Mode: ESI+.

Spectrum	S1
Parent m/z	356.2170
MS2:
	98.0963 = 9 C6H12N+
	129.0656 = 27 C5H9N2O2+
	130.0652 = 2
	132.1015 = 15 C6H14NO2+
	154.1591 = 70 C10H20N+
	155.1191 = 4
	155.1610 = 7
	169.1345 = 7
	197.1278 = 100 C10H17N2O2+
	197.1651 = 23 C11H21N2O+
	198.1311 = 8
	198.1659 = 4
	199.0834 = 9
	211.1793 = 19 C12H23N2O+
	212.1813 = 3
	227.0792 = 5
	239.1758 = 6 C13H23N2O2+
	243.1692 = 60 C12H23N2O3+
	244.1726 = 3
Interpretation: Ion formula probably C17H30N3O5+. Estimated probability 0.66. Elutes at 334 s.

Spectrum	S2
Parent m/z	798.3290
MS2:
	197.1272 = 3 C10H17N2O2+
	203.1033 = 5
	225.1230 = 4 C11H17N2O3+
	230.1129 = 26
	231.1158 = 4
	340.1494 = 3
	354.1645 = 10
	355.1682 = 3
	411.1877 = 4
	439.2536 = 7
	440.2556 = 3
	459.1844 = 15
	460.1888 = 4
	467.2484 = 11
	468.2519 = 4
	566.3206 = 3
	567.3218 = 2
	711.2943 = 6
	712.2941 = 3
	780.3141 = 4 C35H47N7NaO12+ (loss of H2O)
	784.2863 = 3
	798.3283 = 100 precursor
Interpretation: Ion formula probably C35H49N7NaO13+. This ion alone may not settle the call. Estimated probability 0.68. Elutes at 345 s.

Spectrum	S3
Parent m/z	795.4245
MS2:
	102.0553 = 3
	197.1278 = 9 C10H17N2O2+
	203.1022 = 8 C8H15N2O4+
	213.0864 = 5 C9H13N2O4+
	215.1386 = 3
	225.1234 = 12 C11H17N2O3+
	230.1127 = 100 C9H16N3O4+
	231.1163 = 10
	243.1320 = 3
	326.1699 = 4
	329.1808 = 7
	340.1512 = 4
	354.1653 = 37
	355.1672 = 7
	411.1862 = 6
	439.2539 = 27
	440.2558 = 6
	459.1826 = 6
	467.2497 = 44
	468.2521 = 11
	566.3165 = 12
	567.3175 = 4
Interpretation: Likely formula C36H58N8O12 ([M+H]+, ion C36H59N8O12+). Estimated probability 0.79. Elutes at 346 s.
Candidates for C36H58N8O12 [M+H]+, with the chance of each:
0.08 CCC(C)C(NC(=O)C(CCC(=O)O)NC(=O)C(CC(C)C)NC(=O)C1CCC(=O)N1)C(=O)NC(C(=O)N1CCCC1C(=O)NC(CC(N)=O)C(=O)O)C(C)C (in silico)
0.03 CCC(C)C(NC(=O)C1CCC(=O)N1)C(=O)NC(CCC(=O)O)C(=O)NC(C(=O)NC(C(=O)N1CCCC1C(=O)NC(CC(N)=O)C(=O)O)C(C)C)C(C)CC (in silico)
0.89 none of these

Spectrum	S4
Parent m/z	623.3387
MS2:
	167.0807 = 10 C8H11N2O2+
	183.1490 = 4
	184.1058 = 4
	195.0761 = 4
	212.1017 = 34 C9H14N3O3+
	229.1535 = 100 C11H21N2O3+
	230.1567 = 12
	281.1488 = 23
	282.1518 = 4
	309.1440 = 22
	310.1446 = 4
	331.9515 = 4
	350.1713 = 5 C17H24N3O5+
	393.9706 = 9
	395.1918 = 6 C18H27N4O6+
	413.9750 = 5
	455.9868 = 6
	475.9930 = 7
	477.9878 = 13
	540.0049 = 35
	541.0099 = 4
	558.0143 = 11
Interpretation: Ion formula probably C29H47N6O9+. Estimated probability 0.65. Elutes at 356 s.

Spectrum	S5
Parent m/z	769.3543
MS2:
	167.0816 = 3 C8H11N2O2+
	169.1334 = 2 C9H17N2O+
	170.0545 = 3
	211.1448 = 3
	212.1043 = 3 C12H15NNaO+
	215.1380 = 4 C10H19N2O3+
	229.1543 = 9 C11H21N2O3+
	230.1116 = 5 C7H17N3NaO4+
	244.1273 = 4
	245.1198 = 3
	274.0927 = 2
	284.1257 = 2 C15H19NNaO3+
	302.1669 = 2
	341.0947 = 2
	398.1638 = 3
	440.2516 = 2
	510.2370 = 2
	511.2642 = 2
	627.2996 = 2
	672.3042 = 11
	673.3042 = 4 C36H46N2NaO9+ (loss of C3H4N4)
	769.3560 = 100 precursor
Interpretation: Ion formula probably C39H50N6NaO9+. This ion alone may not settle the call. Estimated probability 0.73. Elutes at 359 s.

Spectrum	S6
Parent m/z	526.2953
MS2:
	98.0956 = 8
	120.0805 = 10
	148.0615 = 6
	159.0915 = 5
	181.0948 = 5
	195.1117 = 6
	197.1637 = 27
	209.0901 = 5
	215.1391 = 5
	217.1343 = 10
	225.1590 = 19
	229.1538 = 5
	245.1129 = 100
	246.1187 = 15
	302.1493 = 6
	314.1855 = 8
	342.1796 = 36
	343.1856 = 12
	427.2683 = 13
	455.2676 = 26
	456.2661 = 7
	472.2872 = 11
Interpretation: Small ions: 159.0915 C10H11N2+, 120.0805 C8H10N+, 98.0956 C6H12N+. Elutes at 366 s.

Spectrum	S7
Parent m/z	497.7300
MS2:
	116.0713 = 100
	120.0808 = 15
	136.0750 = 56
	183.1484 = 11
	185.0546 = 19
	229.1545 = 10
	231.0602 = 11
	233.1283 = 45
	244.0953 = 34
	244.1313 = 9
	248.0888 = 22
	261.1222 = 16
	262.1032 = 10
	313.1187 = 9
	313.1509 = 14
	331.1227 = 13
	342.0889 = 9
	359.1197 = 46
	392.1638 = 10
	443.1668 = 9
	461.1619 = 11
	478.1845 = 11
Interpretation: Small ions: 120.0808 C8H10N+, 116.0713 C5H10NO2+. Elutes at 366 s.

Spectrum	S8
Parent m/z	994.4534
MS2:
	229.1529 = 11
	230.1119 = 8
	233.1289 = 31 C13H17N2O2+
	245.1125 = 11 C10H17N2O5+
	261.1229 = 59 C14H17N2O3+
	262.1246 = 11
	344.1821 = 8
	359.1186 = 19
	376.1861 = 100
	377.1886 = 17
	478.1931 = 8
	489.2717 = 21
	506.1883 = 27
	591.2776 = 18
	592.2751 = 8
	601.2642 = 11
	619.2726 = 56
	620.2744 = 21
	716.3246 = 9
	879.3829 = 15 C42H55N8O13+
	990.4963 = 10
	994.4532 = 24 precursor
Interpretation: Ion formula probably C47H64N9O15+. Estimated probability 0.61. Elutes at 367 s.

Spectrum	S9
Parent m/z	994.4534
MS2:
	229.1546 = 9 C11H21N2O3+
	233.1270 = 35
	261.1244 = 85 C14H17N2O3+
	262.1210 = 10
	279.1318 = 16
	359.1214 = 25
	376.1858 = 100
	377.1881 = 19
	478.1910 = 15
	488.1775 = 8
	489.2678 = 12
	506.1862 = 36
	507.1881 = 9
	522.2565 = 8
	574.2518 = 11
	591.2761 = 30
	592.2816 = 14
	619.2737 = 72
	620.2698 = 22
	879.3879 = 16
	880.3992 = 12
	994.4516 = 26 precursor
Interpretation: Ion formula probably C47H64N9O15+. Estimated probability 0.61. Elutes at 374 s.

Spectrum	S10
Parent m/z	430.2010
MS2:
	120.0798 = 6 C8H10N+
	126.0508 = 6
	130.0597 = 4
	147.0768 = 6 C5H11N2O3+
	155.0824 = 6
	156.0518 = 5
	157.0590 = 4
	174.0587 = 80 C7H12NO2S+
	175.0554 = 5
	183.1517 = 15
	184.0420 = 8 C8H10NO2S+
	197.1247 = 4
	199.0652 = 4
	202.0525 = 7 C8H12NO3S+
	211.1459 = 6
	227.0973 = 5
	229.1544 = 100 C11H21N2O3+
	230.1104 = 4
	230.1579 = 12
	299.1079 = 5
	306.2126 = 4
	382.2021 = 5
Interpretation: Likely formula C19H31N3O6S ([M+H]+, ion C19H32N3O6S+). Class: Carboxylic acids and derivatives. Estimated probability 0.70. Elutes at 374 s.

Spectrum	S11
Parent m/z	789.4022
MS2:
	136.0746 = 15 C8H10NO+
	148.0604 = 10 C5H10NO4+
	171.0761 = 16 C7H11N2O3+
	187.1080 = 14
	211.1426 = 13
	229.1566 = 54 C14H22NaO+
	230.1146 = 22
	239.0888 = 15
	244.1298 = 38
	245.1115 = 37
	255.1132 = 12
	269.1558 = 12 C7H21N6O5+
	283.1071 = 14
	284.1201 = 22
	302.1666 = 12
	320.1221 = 10
	406.1950 = 100
	407.2004 = 14
	428.2110 = 17
	547.2702 = 39
	548.2285 = 12
	548.2883 = 13
Interpretation: Ion formula probably C36H58N6NaO12+. This ion alone may not settle the call. Estimated probability 0.71. Elutes at 388 s.

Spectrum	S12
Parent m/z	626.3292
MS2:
	116.0710 = 6 C5H10NO2+
	169.0947 = 3
	178.0577 = 3
	183.1488 = 57 C10H19N2O+
	184.1525 = 5
	206.0556 = 15 C9H8N3O3+
	211.1444 = 39 C11H19N2O2+
	212.1473 = 5
	229.1533 = 13 C11H21N2O3+
	245.1129 = 5
	255.1107 = 5
	273.1337 = 100
	274.1355 = 13
	283.1026 = 4 C11H15N4O5+
	301.1283 = 52
	302.1310 = 11
	326.2092 = 13
	327.2118 = 3
	398.1837 = 8
	541.0161 = 3
	623.0309 = 23
	624.0347 = 8
Interpretation: Likely formula C31H43N7O7 ([M+H]+, ion C31H44N7O7+). Estimated probability 0.85. Elutes at 394 s.

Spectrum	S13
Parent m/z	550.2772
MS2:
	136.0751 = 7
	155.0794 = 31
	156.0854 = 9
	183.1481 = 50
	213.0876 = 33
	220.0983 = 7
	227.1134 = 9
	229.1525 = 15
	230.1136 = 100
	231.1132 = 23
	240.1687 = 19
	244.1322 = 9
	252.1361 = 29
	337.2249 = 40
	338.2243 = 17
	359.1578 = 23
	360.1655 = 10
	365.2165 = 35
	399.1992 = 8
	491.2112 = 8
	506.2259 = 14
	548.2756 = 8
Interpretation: Not annotated. Elutes at 399 s.

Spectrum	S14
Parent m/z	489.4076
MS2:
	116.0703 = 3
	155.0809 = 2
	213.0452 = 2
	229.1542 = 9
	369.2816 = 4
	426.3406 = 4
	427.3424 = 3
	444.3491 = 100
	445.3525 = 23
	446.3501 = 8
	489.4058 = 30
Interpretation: Losses from the precursor: C2H7N to 444.3491. Candidate ion formulas, none certain: C27H57N2O3S+ 0.16. Elutes at 399 s.

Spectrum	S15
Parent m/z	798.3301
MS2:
	203.1008 = 6
	229.1544 = 4 C11H21N2O3+
	230.1086 = 2
	244.1264 = 4
	245.1131 = 4
	344.1825 = 3
	367.1664 = 2
	372.1570 = 4
	397.1912 = 2
	412.1902 = 4
	441.1731 = 6
	459.1842 = 67
	460.1889 = 21
	528.2081 = 6
	556.1923 = 4
	568.2296 = 3
	574.2149 = 12
	575.2097 = 5
	711.2919 = 6 C32H44N6NaO11+ (loss of C3H5NO2)
	712.2960 = 3
	780.3063 = 4
	798.3295 = 100 precursor
Interpretation: Likely formula C35H49N7O13 ([M+Na]+, ion C35H49N7NaO13+). This ion alone may not settle the call. Estimated probability 0.76. Elutes at 408 s.

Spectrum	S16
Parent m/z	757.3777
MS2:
	183.1494 = 2
	199.1071 = 22 C9H15N2O3+
	200.1077 = 5
	201.1185 = 2
	227.1026 = 56
	228.1057 = 7
	229.1174 = 14 C10H17N2O4+
	229.1545 = 3
	230.1198 = 3
	239.1408 = 2
	245.1094 = 2
	247.1282 = 6 C10H19N2O5+
	267.1332 = 47
	268.1377 = 8
	326.1684 = 6
	344.1814 = 100 C15H26N3O6+
	345.1821 = 15
	346.1883 = 3
	386.2047 = 3
	414.2053 = 5
	415.2036 = 3
	491.2533 = 2
Interpretation: Ion formula probably C37H53N6O11+. Estimated probability 0.78. Elutes at 408 s.

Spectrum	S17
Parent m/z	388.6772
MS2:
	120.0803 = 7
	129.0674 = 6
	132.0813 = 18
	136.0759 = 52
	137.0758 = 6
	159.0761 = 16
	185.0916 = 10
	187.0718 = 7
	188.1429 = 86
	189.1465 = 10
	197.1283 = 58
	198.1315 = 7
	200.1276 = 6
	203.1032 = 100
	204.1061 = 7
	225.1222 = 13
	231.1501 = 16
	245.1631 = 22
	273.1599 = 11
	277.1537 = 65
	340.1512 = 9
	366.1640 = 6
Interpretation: Small ions: 159.0761 C6H11N2O3+, 136.0759 C8H10NO+, 132.0813 C9H10N+, 120.0803 C8H10N+. Possible markers: 136.0759 (tyrosine immonium). Elutes at 410 s.

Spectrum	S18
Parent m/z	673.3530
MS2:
	147.0797 = 1 C10H11O+
	189.0851 = 2
	229.1516 = 1 C9H22N2NaO3+
	230.1135 = 1
	244.1282 = 2 C10H18N3O4+
	266.1110 = 3 C10H17N3NaO4+
	330.1692 = 1
	334.1723 = 3
	402.2381 = 4
	417.2083 = 3
	448.2375 = 3
	462.2342 = 6
	463.2352 = 2
	527.2841 = 2
	545.2941 = 26
	546.2972 = 9
	547.2993 = 2
	628.3308 = 14 C30H47N5NaO8+ (loss of CH3NO)
	629.3314 = 4
	656.3267 = 8 C31H47N5NaO9+ (loss of NH3)
	657.3294 = 2
	673.3527 = 100 precursor
Interpretation: Likely formula C31H50N6O9 ([M+Na]+, ion C31H50N6NaO9+). Estimated probability 0.76. Elutes at 412 s.

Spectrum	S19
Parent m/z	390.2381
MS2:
	105.0710 = 4
	117.0717 = 2
	120.0807 = 15 C8H10N+
	131.0713 = 3
	132.0807 = 41 C9H10N+
	136.0754 = 9 C8H10NO+
	137.0797 = 2
	159.0765 = 4
	159.1026 = 3
	174.1282 = 2
	188.1426 = 100 C13H18N+
	189.1468 = 12
	197.1281 = 11 C10H17N2O2+
	200.1246 = 3
	203.1006 = 8
	217.1685 = 3
	231.1489 = 22 C14H19N2O+
	245.1644 = 16 C15H21N2O+
	246.1643 = 3
	273.1590 = 7 C16H21N2O2+
	277.1544 = 42 C15H21N2O3+
	278.1539 = 6 C19H20NO+
Interpretation: Ion formula probably C21H32N3O4+. Estimated probability 0.78. Elutes at 412 s.

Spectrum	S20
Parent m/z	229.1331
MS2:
	104.0537 = 4
	120.0822 = 6
	123.0579 = 4
	130.0632 = 8
	132.0800 = 6 C9H10N+ (loss of C5H7NO)
	133.0861 = 6
	136.0616 = 13
	137.0657 = 5
	146.0591 = 4 C9H8NO+ (loss of C5H9N)
	147.1181 = 4
	159.0927 = 33
	167.0613 = 6
	185.0706 = 45 C11H9N2O+ (loss of C3H8)
	185.1063 = 9 C12H13N2+ (loss of C2H4O)
	186.9283 = 4
	199.0910 = 7
	199.1189 = 4
	213.1011 = 23 C13H13N2O+ (loss of CH4)
	214.1093 = 100 C13H14N2O+•
	215.1091 = 18
	227.1179 = 4
	229.1337 = 57 precursor
Interpretation: [M+H]+ of C14H16N2O; best candidate, uncertain: Aureusimine B, CC(C)c1ncc(Cc2ccccc2)[nH]c1=O. This scan alone may not settle the call. Estimated probability 0.67. Elutes at 412 s.
Candidates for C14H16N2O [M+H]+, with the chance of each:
0.67 Aureusimine B, CC(C)c1ncc(Cc2ccccc2)[nH]c1=O
0.33 none of these

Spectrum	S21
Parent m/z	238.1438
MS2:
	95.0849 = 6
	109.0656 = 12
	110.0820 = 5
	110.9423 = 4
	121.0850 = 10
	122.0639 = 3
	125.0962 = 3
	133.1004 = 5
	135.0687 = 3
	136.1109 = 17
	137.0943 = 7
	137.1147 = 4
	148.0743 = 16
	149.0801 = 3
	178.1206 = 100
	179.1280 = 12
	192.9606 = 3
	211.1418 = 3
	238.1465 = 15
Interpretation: Composition C13H20NO3+; not identified further. This scan alone may not settle the call. Some main peaks are unassigned, so the spectrum may be mixed. Elutes at 433 s.

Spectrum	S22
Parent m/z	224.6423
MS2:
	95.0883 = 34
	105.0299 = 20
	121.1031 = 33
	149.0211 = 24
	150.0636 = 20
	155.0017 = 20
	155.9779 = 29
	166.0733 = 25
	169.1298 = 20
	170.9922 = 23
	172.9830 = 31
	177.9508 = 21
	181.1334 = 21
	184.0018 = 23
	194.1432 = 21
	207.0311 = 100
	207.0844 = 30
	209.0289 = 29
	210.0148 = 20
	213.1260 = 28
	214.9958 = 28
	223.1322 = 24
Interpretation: No confident match or formula. Elutes at 473 s.

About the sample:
Organism: Cutibacterium acnes
MS platform: maXis
Study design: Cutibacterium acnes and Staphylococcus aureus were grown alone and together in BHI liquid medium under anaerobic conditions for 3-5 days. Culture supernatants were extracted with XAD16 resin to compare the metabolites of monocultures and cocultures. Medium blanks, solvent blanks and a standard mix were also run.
Run details: treatment: monoculture; method: C18 reversed phase, ESI positive, maXis Q-TOF; strain: KPA171202; setting: anaerobic culture; material: culture supernatant XAD16 extract; medium: BHI liquid medium
Study: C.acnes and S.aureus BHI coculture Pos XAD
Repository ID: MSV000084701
